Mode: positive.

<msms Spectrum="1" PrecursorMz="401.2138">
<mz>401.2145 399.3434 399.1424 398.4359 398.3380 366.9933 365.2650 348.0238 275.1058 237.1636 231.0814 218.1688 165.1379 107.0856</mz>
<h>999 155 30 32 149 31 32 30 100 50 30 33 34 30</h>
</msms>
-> Tentative composition C18H34NaO8+. This scan alone may not settle the call. RT = 296 s

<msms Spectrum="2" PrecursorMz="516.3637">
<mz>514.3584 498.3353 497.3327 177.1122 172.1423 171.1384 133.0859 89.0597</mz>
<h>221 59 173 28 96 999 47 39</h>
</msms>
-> Small ions: 171.1384 C10H19O2+. Ranked ion formulas (unconfirmed): C26H50N3O7+ 0.21. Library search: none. RT = 297 s

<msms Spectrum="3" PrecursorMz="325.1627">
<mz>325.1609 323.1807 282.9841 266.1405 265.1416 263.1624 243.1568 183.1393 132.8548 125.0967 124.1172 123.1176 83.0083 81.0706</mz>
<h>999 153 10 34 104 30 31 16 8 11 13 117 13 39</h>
<ion>"C15H26NaO6+ (precursor)" "" "" "" "C13H22NaO4+ (loss of C2H4O2)" "C14H24NaO3+ (loss of CH2O3)" "C11H24NaO4+ (loss of C4H2O2)" "" "" "C8H13O+" "" "C9H15+" "" "C6H9+"</ion>
</msms>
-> Ion C15H26NaO6+, likely [M+Na]+ of C15H26O6; structure open. RT = 298 s.
Structure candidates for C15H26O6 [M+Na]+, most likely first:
2,2-bis(acetyloxymethyl)heptyl acetate, CCCCCC(COC(C)=O)(COC(C)=O)COC(C)=O 0.08
(3,6-diacetyloxy-2,4-dimethylheptyl) acetate, CC(=O)OCC(C)C(OC(C)=O)C(C)CC(C)OC(C)=O 0.08
not listed 0.84

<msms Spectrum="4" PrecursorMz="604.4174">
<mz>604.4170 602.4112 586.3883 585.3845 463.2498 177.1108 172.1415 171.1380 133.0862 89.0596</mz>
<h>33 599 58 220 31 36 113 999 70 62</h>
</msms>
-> Small ions: 171.1380 C10H19O2+, 133.0862 C6H13O3+, 89.0596 C4H9O2+. No formula scored well. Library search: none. RT = 298 s

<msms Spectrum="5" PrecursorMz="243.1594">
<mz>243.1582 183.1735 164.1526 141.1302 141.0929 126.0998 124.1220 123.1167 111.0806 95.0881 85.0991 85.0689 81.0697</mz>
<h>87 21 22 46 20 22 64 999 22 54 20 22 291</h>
<ion>"C13H23O4+ (precursor)" "" "" "" "" "" "" "C9H15+ (loss of C4H8O4)" "" "" "" "" "C6H9+ (loss of C7H14O4)"</ion>
</msms>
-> Ion C13H23O4+, likely [M+H]+ of C13H22O4; structure open. This scan alone may not settle the call. RT = 299 s

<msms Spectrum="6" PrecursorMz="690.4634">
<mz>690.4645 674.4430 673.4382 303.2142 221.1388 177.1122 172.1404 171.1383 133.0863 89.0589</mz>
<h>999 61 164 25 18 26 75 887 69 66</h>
<ion>"C32H68NO14+ (precursor)" "" "C32H65O14+ (loss of NH3)" "" "" "" "" "C10H19O2+ (piece *CCOC(=O)CCCCCCC)" "C6H13O3+ (piece *CCOCCOCCO)" "C4H9O2+ (piece *CCOCCO)"</ion>
</msms>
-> [M+NH4]+ of C32H64O14, probably CCCCCCCC(=O)OCCOCCOCCOCCOCCOCCOCCOCCOCCOCCOCCOCCO. Likely class: Fatty Acyls. RT = 300 s.
Structure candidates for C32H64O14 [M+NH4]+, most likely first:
CCCCCCCC(=O)OCCOCCOCCOCCOCCOCCOCCOCCOCCOCCOCCOCCO 0.78
not listed 0.22

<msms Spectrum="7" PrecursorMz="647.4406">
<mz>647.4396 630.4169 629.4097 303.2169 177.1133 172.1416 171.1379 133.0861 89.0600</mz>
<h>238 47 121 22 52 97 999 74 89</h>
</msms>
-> Small ions: 171.1379 C10H19O2+, 133.0861 C6H13O3+, 89.0600 C4H9O2+. Ranked ion formulas (unconfirmed): C40H59N2O5+ 0.40. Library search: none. RT = 300 s

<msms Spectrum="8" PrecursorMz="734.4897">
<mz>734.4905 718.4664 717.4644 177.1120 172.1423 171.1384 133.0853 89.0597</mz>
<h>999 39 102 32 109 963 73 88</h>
<ion>"C34H72NO15+ (precursor)" "" "C34H69O15+ (loss of NH3)" "" "" "C10H19O2+ (piece *CCOC(=O)CCCCCCC)" "C6H13O3+ (piece *CCOCCOCCO)" "C4H9O2+ (piece *CCOCCO)"</ion>
</msms>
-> [M+NH4]+ of C34H68O15, probably CCCCCCCC(=O)OCCOCCOCCOCCOCCOCCOCCOCCOCCOCCOCCOCCOCCO. Likely class: Fatty Acyls. RT = 301 s.
Structure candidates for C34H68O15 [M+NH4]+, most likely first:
CCCCCCCC(=O)OCCOCCOCCOCCOCCOCCOCCOCCOCCOCCOCCOCCOCCO 0.74
CCCCC(CC)C(=O)OCCOCCOCCOCCOCCOCCOCCOCCOCCOCCOCCOCCOCCO 0.04
not listed 0.22

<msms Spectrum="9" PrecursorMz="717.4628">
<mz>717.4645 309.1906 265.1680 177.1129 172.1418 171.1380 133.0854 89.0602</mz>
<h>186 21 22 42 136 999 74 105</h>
<ion>"C34H69O15+ (precursor)" "" "" "C8H17O4+ (piece *CCOCCOCCOCCO)" "" "C10H19O2+ (piece *CCOC(=O)CCCCCCC)" "C6H13O3+ (piece *CCOCCOCCO)" "C4H9O2+ (piece *CCOCCO)"</ion>
</msms>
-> [M+H]+ of C34H68O15, probably CCCCCCCC(=O)OCCOCCOCCOCCOCCOCCOCCOCCOCCOCCOCCOCCOCCO. Likely class: Fatty Acyls. RT = 301 s.
Structure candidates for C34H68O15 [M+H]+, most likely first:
CCCCCCCC(=O)OCCOCCOCCOCCOCCOCCOCCOCCOCCOCCOCCOCCOCCO 0.74
not listed 0.26

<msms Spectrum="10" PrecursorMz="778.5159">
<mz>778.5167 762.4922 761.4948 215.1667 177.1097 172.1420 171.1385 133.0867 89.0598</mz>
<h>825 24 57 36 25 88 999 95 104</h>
<ion>"C36H76NO16+ (precursor)" "" "" "" "" "" "C10H19O2+ (piece *CCOC(=O)CCCCCCC)" "C6H13O3+ (piece *CCOCCOCCO)" "C4H9O2+ (piece *CCOCCO)"</ion>
</msms>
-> [M+NH4]+ of C36H72O16, probably CCCCCCCC(=O)OCCOCCOCCOCCOCCOCCOCCOCCOCCOCCOCCOCCOCCOCCO. Likely class: Fatty Acyls. RT = 302 s.
Structure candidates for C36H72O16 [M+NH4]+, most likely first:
CCCCCCCC(=O)OCCOCCOCCOCCOCCOCCOCCOCCOCCOCCOCCOCCOCCOCCO 0.72
CCCCC(CC)C(=O)OCCOCCOCCOCCOCCOCCOCCOCCOCCOCCOCCOCCOCCOCCO 0.04
not listed 0.24

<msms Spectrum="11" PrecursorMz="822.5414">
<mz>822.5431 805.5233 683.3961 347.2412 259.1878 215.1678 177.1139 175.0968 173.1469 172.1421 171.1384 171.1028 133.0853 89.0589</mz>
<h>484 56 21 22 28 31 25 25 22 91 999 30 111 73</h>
<ion>"C38H80NO17+ (precursor)" "" "" "" "" "" "" "" "" "" "C10H19O2+" "" "C6H13O3+" "C4H9O2+"</ion>
</msms>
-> Tentative composition C38H80NO17+. Another ion of the same compound would help confirm this. RT = 302 s

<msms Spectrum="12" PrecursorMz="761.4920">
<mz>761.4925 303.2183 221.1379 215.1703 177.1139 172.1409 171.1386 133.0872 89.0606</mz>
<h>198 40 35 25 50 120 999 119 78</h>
<ion>"C36H73O16+ (precursor)" "" "" "" "" "" "C10H19O2+" "" "C4H9O2+"</ion>
</msms>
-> Tentative composition C36H73O16+. This scan alone may not settle the call. RT = 302 s.
Structure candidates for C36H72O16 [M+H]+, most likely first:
CCCCC(CC)C(=O)OCCOCCOCCOCCOCCOCCOCCOCCOCCOCCOCCOCCOCCOCCO 0.11
CCCCCCCC(=O)OCCOCCOCCOCCOCCOCCOCCOCCOCCOCCOCCOCCOCCOCCO 0.08
not listed 0.81

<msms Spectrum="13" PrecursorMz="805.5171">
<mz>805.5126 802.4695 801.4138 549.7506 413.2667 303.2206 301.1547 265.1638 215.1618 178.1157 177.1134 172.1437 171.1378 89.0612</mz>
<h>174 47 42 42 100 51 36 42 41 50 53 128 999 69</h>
<ion>"C38H77O17+ (precursor)" "" "" "" "" "" "" "" "" "" "" "" "C10H19O2+" ""</ion>
</msms>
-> Tentative composition C38H77O17+. This scan alone may not settle the call. RT = 303 s.
Structure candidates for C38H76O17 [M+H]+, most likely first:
CCCCC(CC)C(=O)OCCOCCOCCOCCOCCOCCOCCOCCOCCOCCOCCOCCOCCOCCOCCO 0.09
CCCCCCCC(=O)OCCOCCOCCOCCOCCOCCOCCOCCOCCOCCOCCOCCOCCOCCOCCO 0.06
not listed 0.85

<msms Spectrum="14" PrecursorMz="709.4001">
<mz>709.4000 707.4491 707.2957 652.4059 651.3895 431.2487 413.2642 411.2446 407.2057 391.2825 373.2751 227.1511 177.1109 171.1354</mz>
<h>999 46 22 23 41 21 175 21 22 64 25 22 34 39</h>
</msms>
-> Tentative composition C32H62NaO15+. Another ion of the same compound would help confirm this. RT = 303 s

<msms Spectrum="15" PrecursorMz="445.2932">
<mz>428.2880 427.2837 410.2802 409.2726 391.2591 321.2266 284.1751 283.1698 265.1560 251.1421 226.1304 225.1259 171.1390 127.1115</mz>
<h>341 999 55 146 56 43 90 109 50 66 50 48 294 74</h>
<ion>"" "C27H39O4+ (loss of H2O)" "" "" "" "" "" "C19H23O2+ (loss of C8H18O3)" "" "" "" "" "C10H19O2+" "C8H15O+"</ion>
</msms>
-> Tentative composition C27H41O5+. This scan alone may not settle the call. RT = 304 s

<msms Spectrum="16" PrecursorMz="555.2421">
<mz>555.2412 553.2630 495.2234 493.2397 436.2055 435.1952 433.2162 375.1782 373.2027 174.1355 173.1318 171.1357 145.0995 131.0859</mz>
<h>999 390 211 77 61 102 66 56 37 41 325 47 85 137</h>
<ion>"C25H40NaO12+ (precursor)" "" "C25H35O10+ (loss of H5NaO2)" "C24H38NaO9+ (loss of CH2O3)" "" "" "" "C19H28NaO6+ (loss of C6H12O6)" "" "" "C13H17+" "" "" "C10H11+"</ion>
</msms>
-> Tentative composition C25H40NaO12+. This scan alone may not settle the call. RT = 304 s

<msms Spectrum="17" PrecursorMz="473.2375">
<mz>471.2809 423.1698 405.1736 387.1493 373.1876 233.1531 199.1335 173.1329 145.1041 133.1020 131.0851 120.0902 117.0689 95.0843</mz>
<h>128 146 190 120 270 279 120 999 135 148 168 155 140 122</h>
<ion>"" "" "" "" "" "C15H21O2+" "C11H19O3+" "C13H17+" "" "C10H13+" "C10H11+" "" "" ""</ion>
</msms>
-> Tentative composition C23H37O10+. RT = 305 s

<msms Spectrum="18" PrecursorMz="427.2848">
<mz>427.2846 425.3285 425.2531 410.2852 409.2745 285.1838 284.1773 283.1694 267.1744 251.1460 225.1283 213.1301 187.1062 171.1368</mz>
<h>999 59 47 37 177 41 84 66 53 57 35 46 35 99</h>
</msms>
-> Tentative composition C27H39O4+. RT = 305 s

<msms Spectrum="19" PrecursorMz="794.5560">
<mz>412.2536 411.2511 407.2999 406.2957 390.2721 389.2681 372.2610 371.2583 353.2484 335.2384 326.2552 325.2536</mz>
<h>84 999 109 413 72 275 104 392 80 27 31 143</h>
<ion>"" "" "" "C24H40NO4+" "" "C24H37O4+" "" "C24H35O3+" "C24H33O2+" "" "" "C23H33O+"</ion>
</msms>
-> Tentative composition C48H76NO8+. Another ion of the same compound would help confirm this. RT = 307 s

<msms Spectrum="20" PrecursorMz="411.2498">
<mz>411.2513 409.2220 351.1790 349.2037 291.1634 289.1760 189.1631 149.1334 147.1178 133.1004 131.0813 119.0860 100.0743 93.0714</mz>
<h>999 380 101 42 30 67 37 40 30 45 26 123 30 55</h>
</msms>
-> Tentative composition C24H36NaO4+. This scan alone may not settle the call. RT = 309 s

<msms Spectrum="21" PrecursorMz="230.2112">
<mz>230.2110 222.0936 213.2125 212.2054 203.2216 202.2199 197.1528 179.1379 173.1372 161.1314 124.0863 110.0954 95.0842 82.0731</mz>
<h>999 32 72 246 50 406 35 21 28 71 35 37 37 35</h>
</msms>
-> Composition C13H28NO2+; not identified further. This scan alone may not settle the call. RT = 310 s

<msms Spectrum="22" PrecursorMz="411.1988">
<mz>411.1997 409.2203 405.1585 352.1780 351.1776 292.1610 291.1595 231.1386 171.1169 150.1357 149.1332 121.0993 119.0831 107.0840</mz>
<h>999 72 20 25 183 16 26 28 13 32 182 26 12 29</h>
<ion>"C19H32NaO8+ (precursor)" "" "" "" "C17H28NaO6+ (loss of C2H4O2)" "" "C17H23O4+ (loss of C2H9NaO4)" "" "C13H15+" "" "C11H17+" "" "" ""</ion>
</msms>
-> Composition C19H32NaO8+; not identified further. This scan alone may not settle the call. RT = 313 s

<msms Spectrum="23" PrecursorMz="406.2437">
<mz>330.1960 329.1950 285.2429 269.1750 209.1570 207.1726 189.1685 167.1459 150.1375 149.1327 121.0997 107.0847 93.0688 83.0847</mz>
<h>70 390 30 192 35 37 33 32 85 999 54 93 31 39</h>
<ion>"" "" "" "C15H25O4+ (loss of C4H11NO4)" "" "" "" "" "" "C11H17+" "" "C8H11+" "" ""</ion>
</msms>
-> Tentative composition C19H36NO8+. This scan alone may not settle the call. RT = 314 s.
Structure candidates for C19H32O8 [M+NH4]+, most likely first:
icariside B5, CC1=CC(=O)CC(C)(C)C1(O)CCC(C)OC1OC(CO)C(O)C(O)C1O 0.06
Rehmaionoside C, CC(=O)C=CC1(O)C(C)(C)CCCC1(C)OC1OC(CO)C(O)C(O)C1O 0.04
not listed 0.90

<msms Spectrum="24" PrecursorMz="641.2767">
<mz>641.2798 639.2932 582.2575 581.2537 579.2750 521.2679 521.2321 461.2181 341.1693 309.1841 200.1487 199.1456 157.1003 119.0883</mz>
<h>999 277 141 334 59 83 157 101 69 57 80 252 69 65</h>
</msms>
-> Tentative composition C29H46NaO14+. This scan alone may not settle the call. RT = 314 s

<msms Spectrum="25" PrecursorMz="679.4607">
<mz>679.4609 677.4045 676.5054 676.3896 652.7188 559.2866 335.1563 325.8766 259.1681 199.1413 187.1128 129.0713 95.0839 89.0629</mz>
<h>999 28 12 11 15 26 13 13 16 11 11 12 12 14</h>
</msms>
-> Tentative composition C33H68NaO12+. Another ion of the same compound would help confirm this. RT = 316 s

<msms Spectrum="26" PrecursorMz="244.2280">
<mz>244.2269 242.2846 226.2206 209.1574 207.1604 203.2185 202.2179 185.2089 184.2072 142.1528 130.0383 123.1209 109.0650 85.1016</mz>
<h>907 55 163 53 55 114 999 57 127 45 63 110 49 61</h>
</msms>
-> Composition C14H30NO2+; not identified further. This scan alone may not settle the call. RT = 316 s

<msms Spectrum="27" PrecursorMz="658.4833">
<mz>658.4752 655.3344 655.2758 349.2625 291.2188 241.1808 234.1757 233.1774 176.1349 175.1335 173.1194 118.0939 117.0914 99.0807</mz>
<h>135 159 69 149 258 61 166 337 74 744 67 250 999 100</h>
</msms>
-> Small ions: 117.0914 C6H13O2+, 99.0807 C6H11O+. No formula scored well. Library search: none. RT = 316 s

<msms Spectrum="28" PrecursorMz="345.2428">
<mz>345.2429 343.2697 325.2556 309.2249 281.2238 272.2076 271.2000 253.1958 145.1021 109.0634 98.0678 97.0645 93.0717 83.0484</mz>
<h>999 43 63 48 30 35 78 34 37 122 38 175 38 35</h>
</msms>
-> Tentatively Testosterone propionate, CCC(=O)OC1CCC2C3CCC4=CC(=O)CCC4(C)C3CCC12C or a related isomer (C22H32O3, [M+H]+). RT = 317 s

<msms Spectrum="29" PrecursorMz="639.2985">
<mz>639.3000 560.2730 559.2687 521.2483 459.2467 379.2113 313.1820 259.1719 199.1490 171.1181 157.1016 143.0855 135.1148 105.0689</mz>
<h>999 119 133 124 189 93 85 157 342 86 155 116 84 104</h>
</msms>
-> Tentative composition C30H48NaO13+. This scan alone may not settle the call. RT = 317 s

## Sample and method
Source: Homo sapiens
MS platform: maXis impact HD
Preparation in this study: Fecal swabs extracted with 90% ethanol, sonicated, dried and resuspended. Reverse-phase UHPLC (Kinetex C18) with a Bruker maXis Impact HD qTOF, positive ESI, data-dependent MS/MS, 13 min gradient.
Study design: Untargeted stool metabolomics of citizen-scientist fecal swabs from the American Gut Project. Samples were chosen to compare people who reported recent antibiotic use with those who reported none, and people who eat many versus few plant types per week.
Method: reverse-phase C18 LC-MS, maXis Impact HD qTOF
Extract: 90% ethanol-water
Material: stool (fecal swab)
Title: American Gut Phase 1 - Metabolomics
